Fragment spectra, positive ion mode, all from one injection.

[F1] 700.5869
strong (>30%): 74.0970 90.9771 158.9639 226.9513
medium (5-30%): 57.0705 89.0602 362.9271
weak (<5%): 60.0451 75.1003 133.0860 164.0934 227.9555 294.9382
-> Fragments with one fitting formula: 89.0602 C4H9O2+, 74.0970 C4H12N+, 57.0705 C4H9+. No confident formula. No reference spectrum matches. It comes off at 768 s.

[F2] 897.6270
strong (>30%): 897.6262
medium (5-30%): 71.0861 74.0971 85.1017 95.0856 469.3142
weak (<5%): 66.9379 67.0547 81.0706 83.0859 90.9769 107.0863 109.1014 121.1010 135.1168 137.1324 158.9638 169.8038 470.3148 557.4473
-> Fragments with one fitting formula: 95.0856 C7H11+, 85.1017 C6H13+, 83.0859 C6H11+, 74.0971 C4H12N+, 71.0861 C5H11+. No confident formula. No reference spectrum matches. It comes off at 774 s.

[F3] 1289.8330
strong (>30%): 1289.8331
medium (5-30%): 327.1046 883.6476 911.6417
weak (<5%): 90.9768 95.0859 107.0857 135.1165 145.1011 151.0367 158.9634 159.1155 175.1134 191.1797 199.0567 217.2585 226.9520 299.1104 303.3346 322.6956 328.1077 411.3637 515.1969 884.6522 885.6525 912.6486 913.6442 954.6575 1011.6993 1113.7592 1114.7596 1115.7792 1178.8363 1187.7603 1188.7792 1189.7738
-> Fragments with one fitting formula: 107.0857 C8H11+, 95.0859 C7H11+. No confident formula. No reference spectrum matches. It comes off at 776 s.

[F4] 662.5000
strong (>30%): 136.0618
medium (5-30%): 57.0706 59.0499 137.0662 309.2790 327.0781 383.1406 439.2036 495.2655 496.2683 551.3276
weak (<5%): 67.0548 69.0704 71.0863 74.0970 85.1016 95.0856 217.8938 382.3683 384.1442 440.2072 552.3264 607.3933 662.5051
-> Tentative composition C40H64N5O3+. This spectrum alone may not be enough to confirm it. Confidence 0.57. It comes off at 787 s.
Possible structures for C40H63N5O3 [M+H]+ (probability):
  adenosylhopane, CC(CCC1OC(n2cnc3c(N)ncnc32)C(O)C1O)C1CCC2(C)C1CCC1(C)C2CCC2C3(C)CCCC(C)(C)C3CCC21C, p=0.24
  none of these, p=0.76

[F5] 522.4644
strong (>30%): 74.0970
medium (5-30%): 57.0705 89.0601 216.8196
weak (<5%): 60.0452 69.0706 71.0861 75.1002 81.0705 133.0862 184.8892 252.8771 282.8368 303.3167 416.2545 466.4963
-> Formula candidates: C29H65NO4P+, score 0.79. Assuming C29H65NO4P+: fragment formulas: 74.0970 C4H12N+, 57.0705 C4H9+. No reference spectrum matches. It comes off at 789 s.

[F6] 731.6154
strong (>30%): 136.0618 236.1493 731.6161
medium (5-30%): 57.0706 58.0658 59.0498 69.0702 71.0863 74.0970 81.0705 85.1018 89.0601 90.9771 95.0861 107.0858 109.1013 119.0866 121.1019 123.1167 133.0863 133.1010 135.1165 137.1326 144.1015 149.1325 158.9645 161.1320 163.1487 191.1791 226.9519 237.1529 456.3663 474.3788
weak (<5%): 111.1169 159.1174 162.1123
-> Fragments with one fitting formula: 136.0618 C5H6N5+, 109.1013 C8H13+, 95.0861 C7H11+, 81.0705 C6H9+, 74.0970 C4H12N+. Commonly read as 136.0618 (protonated adenine), though other structures fit. No confident formula. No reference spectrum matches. It comes off at 790 s.

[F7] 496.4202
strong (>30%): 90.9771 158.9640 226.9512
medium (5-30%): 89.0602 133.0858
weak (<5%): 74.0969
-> Tentative composition C26H58NO7+. Some main peaks are unassigned, so the spectrum may be mixed. It comes off at 811 s.

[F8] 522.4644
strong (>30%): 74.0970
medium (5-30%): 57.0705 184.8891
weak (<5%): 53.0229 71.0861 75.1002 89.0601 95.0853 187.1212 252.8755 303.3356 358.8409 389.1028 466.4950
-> Fragments with one fitting formula: 74.0970 C4H12N+, 57.0705 C4H9+. Formula candidates: C29H65NO4P+, score 0.73. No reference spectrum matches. It comes off at 812 s.

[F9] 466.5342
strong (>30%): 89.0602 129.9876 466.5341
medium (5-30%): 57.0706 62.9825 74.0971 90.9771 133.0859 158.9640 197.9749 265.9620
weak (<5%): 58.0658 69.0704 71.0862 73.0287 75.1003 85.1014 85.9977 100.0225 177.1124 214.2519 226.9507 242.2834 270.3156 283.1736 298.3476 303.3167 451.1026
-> Tentative composition C32H68N+. This spectrum alone may not be enough to confirm it. Some main peaks are unassigned, so the spectrum may be mixed. It comes off at 812 s.

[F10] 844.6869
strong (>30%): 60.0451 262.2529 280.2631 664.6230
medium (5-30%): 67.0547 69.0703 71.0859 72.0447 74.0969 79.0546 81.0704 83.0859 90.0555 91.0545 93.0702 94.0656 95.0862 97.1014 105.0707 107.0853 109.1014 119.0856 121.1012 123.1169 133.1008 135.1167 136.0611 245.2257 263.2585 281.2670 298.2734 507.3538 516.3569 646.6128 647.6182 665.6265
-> Peaks explained: 665.6265 C46H81O2+, 262.2529 C18H32N+, 60.0451 C2H6NO+. A weak lead: HexCer 42:1;O4, C48H93NO10, [M+H]+. Confidence 0.61. It comes off at 814 s.

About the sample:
Acquired on: Q Exactive HF
Run type: blank
Data set: Tuebingen Forest Soil Meta-Metabolome
